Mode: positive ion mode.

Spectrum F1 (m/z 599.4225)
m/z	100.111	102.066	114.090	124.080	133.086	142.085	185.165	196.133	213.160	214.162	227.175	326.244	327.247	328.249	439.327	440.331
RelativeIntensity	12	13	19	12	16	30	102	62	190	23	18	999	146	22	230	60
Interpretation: [M+H]+ of C33H54N6O4; a weak lead is Rhabdopeptide I, CNC(C(=O)NC(C(=O)N(C)C(C(=O)N(C)C(C(=O)NCCc1c[nH]c2ccccc12)C(C)C)C(C)C)C(C)C)C(C)C or something close to it. Likely class: Carboxylic acids and derivatives. (p = 0.53). RT 7.2 min.
Ranked candidates for C33H54N6O4 [M+H]+: Rhabdopeptide I, CNC(C(=O)NC(C(=O)N(C)C(C(=O)N(C)C(C(=O)NCCc1c[nH]c2ccccc12)C(C)C)C(C)C)C(C)C)C(C)C 53% | CC(C)C(N)C(=O)N(C)C(C(=O)N(C)C(C(=O)N(C)C(C(=O)NCCc1c[nH]c2ccccc12)C(C)C)C(C)C)C(C)C (in silico) 3% | other 44%
Peaks: m/z 213.160 C11H21N2O2+ | m/z 196.133 C11H18NO2+ | m/z 185.165 C10H21N2O+

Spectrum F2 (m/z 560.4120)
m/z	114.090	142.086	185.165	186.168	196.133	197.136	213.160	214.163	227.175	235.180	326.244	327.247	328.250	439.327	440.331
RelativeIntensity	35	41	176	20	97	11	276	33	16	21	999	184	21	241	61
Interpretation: [M+H]+ of C31H53N5O4; a weak lead is CNC(C(=O)NC(C(=O)N(C)C(C(=O)N(C)C(C(=O)NCCc1ccccc1)C(C)C)C(C)C)C(C)C)C(C)C or something close to it. Likely class: Carboxylic acids and derivatives. (p = 0.55). RT 7.2 min.
Ranked candidates for C31H53N5O4 [M+H]+: CNC(C(=O)NC(C(=O)N(C)C(C(=O)N(C)C(C(=O)NCCc1ccccc1)C(C)C)C(C)C)C(C)C)C(C)C 55% | CC(C)C(N)C(=O)N(C)C(C(=O)N(C)C(C(=O)N(C)C(C(=O)NCCc1ccccc1)C(C)C)C(C)C)C(C)C (in silico) 4% | other 41%
Peaks: m/z 213.160 C11H21N2O2+ | m/z 196.133 C11H18NO2+ | m/z 185.165 C10H21N2O+ | m/z 142.086 C7H12NO2+

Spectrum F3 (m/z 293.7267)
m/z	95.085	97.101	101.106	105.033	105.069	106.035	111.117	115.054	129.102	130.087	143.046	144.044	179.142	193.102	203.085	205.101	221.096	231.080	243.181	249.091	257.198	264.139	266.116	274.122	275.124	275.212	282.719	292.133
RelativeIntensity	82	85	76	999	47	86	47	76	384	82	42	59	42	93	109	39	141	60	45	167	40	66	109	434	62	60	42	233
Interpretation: No confident match or formula. RT 7.6 min.

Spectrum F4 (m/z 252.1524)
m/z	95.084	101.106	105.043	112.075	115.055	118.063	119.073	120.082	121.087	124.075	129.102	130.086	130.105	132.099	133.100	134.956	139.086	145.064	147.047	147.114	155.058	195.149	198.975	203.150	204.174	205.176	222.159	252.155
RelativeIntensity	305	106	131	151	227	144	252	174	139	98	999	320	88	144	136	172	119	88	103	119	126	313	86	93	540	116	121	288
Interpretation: By mass alone: 101.106 C5H13N2+. RT 7.3 min.

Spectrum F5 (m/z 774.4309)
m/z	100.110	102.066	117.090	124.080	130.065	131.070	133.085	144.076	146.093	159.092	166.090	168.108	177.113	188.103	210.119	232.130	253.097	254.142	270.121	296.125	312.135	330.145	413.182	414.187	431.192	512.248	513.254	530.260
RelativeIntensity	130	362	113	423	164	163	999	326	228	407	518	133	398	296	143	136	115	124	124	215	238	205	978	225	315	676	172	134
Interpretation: Tentative composition C38H60N7O10+. This scan alone may not settle the call. (p = 0.74). RT 7.5 min.
Peaks: m/z 530.260 C26H36N5O7+ | m/z 270.121 C15H16N3O2+ | m/z 253.097 C15H13N2O2+ | m/z 210.119 C5H16N5O4+ | m/z 188.103 C7H14N3O3+ | m/z 159.092 C10H11N2+ | m/z 144.076 C5H10N3O2+ | m/z 131.070 C6H11O3+ | m/z 130.065 C9H8N+ | m/z 117.090 C6H13O2+ | m/z 102.066 C3H8N3O+ | m/z 100.110 C6H14N+

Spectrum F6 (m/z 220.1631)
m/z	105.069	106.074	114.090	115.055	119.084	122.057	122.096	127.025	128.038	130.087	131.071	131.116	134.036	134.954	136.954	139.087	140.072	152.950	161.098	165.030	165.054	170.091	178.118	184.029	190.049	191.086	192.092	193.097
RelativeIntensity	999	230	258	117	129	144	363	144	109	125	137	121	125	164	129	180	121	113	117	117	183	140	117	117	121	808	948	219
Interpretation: Mass differences fit C3H6 to 178.118. RT 7.3 min.

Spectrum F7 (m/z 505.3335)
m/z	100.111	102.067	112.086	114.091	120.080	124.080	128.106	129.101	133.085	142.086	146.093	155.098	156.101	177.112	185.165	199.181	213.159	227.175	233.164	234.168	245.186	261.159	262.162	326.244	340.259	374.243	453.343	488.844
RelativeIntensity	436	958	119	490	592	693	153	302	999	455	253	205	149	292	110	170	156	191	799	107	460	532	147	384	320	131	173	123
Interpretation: [M+H]+ of C27H44N4O5; a weak lead is CC(C)CC(N)C(=O)NC(CC(C)C)C(=O)NC(Cc1ccccc1)C(=O)NC(CC(C)C)C(=O)O or something close to it. (p = 0.50). RT 7.2 min.
Peaks: m/z 233.164 C14H21N2O+ | m/z 227.175 C12H23N2O2+ | m/z 213.159 C11H21N2O2+ | m/z 199.181 C11H23N2O+ | m/z 185.165 C10H21N2O+ | m/z 156.101 C8H14NO2+ | m/z 142.086 C7H12NO2+ | m/z 129.101 C6H13N2O+ | m/z 128.106 C7H14NO+ | m/z 120.080 C8H10N+ | m/z 114.091 C6H12NO+ | m/z 112.086 C5H10N3+ | m/z 102.067 C3H8N3O+ | m/z 100.111 C6H14N+

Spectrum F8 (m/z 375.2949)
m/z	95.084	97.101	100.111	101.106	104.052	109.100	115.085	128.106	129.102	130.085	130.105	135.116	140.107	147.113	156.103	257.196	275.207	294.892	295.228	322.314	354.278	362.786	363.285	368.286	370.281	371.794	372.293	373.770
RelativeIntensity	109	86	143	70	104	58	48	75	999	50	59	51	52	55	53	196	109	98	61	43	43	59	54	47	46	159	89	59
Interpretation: By mass alone: 156.103 C8H14NO2+, 101.106 C5H13N2+, 100.111 C6H14N+, 97.101 C7H13+. RT 7.0 min.

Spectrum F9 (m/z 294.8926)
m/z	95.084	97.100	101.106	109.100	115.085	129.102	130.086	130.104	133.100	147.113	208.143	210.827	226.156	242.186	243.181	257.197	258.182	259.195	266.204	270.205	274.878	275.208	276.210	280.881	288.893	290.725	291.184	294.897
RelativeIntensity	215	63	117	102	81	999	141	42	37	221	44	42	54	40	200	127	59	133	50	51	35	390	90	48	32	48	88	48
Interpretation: Unknown. RT 7.0 min.

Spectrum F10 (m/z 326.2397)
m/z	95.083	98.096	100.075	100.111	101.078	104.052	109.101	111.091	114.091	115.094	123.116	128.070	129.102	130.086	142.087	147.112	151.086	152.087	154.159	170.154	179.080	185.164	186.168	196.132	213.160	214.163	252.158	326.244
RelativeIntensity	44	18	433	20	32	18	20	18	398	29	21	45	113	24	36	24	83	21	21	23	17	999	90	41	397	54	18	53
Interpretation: Tentative composition C17H32N3O3+. May be an in-source fragment. (p = 0.88). RT 7.2 min.
Peaks: m/z 326.244 C17H32N3O3+ precursor | m/z 196.132 C11H18NO2+ | m/z 185.164 C10H21N2O+ | m/z 151.086 C8H11N2O+ | m/z 129.102 C6H13N2O+ | m/z 128.070 C6H10NO2+ | m/z 114.091 C6H12NO+ | m/z 100.075 C5H10NO+ | m/z 95.083 C7H11+

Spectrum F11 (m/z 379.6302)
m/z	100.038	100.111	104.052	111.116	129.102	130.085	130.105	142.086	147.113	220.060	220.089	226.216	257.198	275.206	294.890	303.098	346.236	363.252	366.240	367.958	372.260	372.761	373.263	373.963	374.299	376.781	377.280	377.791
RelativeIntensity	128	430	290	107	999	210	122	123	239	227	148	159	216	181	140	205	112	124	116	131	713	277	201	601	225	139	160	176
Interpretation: By mass alone: 111.116 C8H15+, 100.111 C6H14N+. RT 7.0 min.

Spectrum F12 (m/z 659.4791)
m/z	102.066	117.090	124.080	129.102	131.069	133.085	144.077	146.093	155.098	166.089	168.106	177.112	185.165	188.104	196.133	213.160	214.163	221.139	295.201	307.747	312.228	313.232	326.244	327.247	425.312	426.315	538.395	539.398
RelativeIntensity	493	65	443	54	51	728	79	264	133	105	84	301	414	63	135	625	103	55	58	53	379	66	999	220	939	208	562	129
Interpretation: [M+H]+ of C36H62N6O5; a weak lead is Rhabdopeptide L, CNC(C(=O)NC(C(=O)NC(C(=O)N(C)C(C(=O)N(C)C(C(=O)NCCc1ccccc1)C(C)C)C(C)C)C(C)C)C(C)C)C(C)C or something close to it. Likely class: Carboxylic acids and derivatives. (p = 0.51). RT 7.7 min.
Ranked candidates for C36H62N6O5 [M+H]+: Rhabdopeptide N, CNC(C(=O)NC(C(=O)N(C)C(C(=O)NC(C(=O)N(C)C(C(=O)NCCc1ccccc1)C(C)C)C(C)C)C(C)C)C(C)C)C(C)C 7% | Rhabdopeptide L, CNC(C(=O)NC(C(=O)NC(C(=O)N(C)C(C(=O)N(C)C(C(=O)NCCc1ccccc1)C(C)C)C(C)C)C(C)C)C(C)C)C(C)C 4% | other 89%
Peaks: m/z 213.160 C11H21N2O2+ | m/z 196.133 C11H18NO2+ | m/z 185.165 C10H21N2O+ | m/z 144.077 C5H10N3O2+ | m/z 131.069 C6H11O3+ | m/z 129.102 C6H13N2O+ | m/z 117.090 C6H13O2+ | m/z 102.066 C3H8N3O+

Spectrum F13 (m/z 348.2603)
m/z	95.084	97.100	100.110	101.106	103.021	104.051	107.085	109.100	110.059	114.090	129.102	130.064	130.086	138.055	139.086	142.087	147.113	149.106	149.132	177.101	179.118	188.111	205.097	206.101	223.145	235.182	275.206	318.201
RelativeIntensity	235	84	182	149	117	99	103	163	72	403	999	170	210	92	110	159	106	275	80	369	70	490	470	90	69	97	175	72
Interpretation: By mass alone: 101.106 C5H13N2+, 100.110 C6H14N+, 97.100 C7H13+. RT 7.3 min.

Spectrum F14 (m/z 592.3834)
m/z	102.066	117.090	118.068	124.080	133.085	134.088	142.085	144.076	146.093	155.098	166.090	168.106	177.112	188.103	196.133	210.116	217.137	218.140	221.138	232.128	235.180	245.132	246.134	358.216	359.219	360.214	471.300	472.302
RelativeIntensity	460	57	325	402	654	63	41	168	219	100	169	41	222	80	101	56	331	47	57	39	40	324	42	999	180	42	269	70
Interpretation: Ion C31H54N5O4S+, likely [M+H]+ of C31H53N5O4S; structure open. Likely class: Carboxylic acids and derivatives. This scan alone may not settle the call. (p = 0.89). RT 7.5 min.
Peaks: m/z 217.137 C10H21N2OS+ | m/z 196.133 C11H18NO2+ | m/z 188.103 C7H14N3O3+ | m/z 166.090 C6H16NO2S+ | m/z 144.076 C5H10N3O2+ | m/z 142.085 C7H12NO2+ | m/z 118.068 C5H12NS+ | m/z 117.090 C6H13O2+ | m/z 102.066 C3H8N3O+

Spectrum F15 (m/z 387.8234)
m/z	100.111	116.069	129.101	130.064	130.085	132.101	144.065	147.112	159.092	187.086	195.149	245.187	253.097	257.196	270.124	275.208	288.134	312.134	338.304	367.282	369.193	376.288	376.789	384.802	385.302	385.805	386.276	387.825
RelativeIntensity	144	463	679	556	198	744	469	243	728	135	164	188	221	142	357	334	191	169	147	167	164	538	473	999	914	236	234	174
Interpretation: By mass alone: 116.069 C5H10NO2+, 100.111 C6H14N+. RT 7.5 min.

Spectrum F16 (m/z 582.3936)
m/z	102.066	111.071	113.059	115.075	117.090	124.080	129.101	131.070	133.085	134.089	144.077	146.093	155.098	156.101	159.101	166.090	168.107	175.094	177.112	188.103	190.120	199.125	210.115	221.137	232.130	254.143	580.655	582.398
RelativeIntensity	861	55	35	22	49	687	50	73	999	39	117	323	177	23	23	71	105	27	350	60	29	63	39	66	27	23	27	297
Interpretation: Ion C31H53N5NaO4+, likely [M+Na]+ of C31H53N5O4; structure open. Likely class: Carboxylic acids and derivatives. Another ion of the same compound would help confirm this. (p = 0.90). RT 7.3 min.
Peaks: m/z 582.398 C31H53N5NaO4+ precursor | m/z 131.070 C6H11O3+ | m/z 129.101 C6H13N2O+ | m/z 117.090 C6H13O2+ | m/z 102.066 C3H8N3O+

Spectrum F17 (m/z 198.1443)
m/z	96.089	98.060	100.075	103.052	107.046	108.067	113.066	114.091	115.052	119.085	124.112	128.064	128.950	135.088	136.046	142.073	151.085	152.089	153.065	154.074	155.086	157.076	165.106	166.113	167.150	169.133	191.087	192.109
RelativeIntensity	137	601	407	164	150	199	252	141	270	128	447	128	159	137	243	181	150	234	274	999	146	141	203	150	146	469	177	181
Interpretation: Unassigned. RT 7.4 min.

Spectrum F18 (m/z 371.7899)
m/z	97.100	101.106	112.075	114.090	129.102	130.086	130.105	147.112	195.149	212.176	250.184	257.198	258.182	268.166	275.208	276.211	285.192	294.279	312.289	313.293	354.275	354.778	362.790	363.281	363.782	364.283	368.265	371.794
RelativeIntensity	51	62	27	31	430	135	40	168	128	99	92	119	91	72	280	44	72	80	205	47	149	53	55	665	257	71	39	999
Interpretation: By mass alone: 101.106 C5H13N2+, 97.100 C7H13+. RT 7.2 min.

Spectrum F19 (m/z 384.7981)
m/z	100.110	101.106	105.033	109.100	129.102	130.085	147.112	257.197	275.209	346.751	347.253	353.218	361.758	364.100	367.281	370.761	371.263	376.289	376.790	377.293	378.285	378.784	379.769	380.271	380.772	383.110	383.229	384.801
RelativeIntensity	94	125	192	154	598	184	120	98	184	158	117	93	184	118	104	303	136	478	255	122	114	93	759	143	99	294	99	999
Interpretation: By mass alone: 101.106 C5H13N2+, 100.110 C6H14N+. RT 7.5 min.

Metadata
Species: Photorhabdus or Xenorhabdus
MS platform: impact
Preparation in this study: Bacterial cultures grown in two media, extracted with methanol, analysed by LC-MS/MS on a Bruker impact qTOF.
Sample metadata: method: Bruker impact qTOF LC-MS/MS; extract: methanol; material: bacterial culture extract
Title: PhotoXeno Thai screen
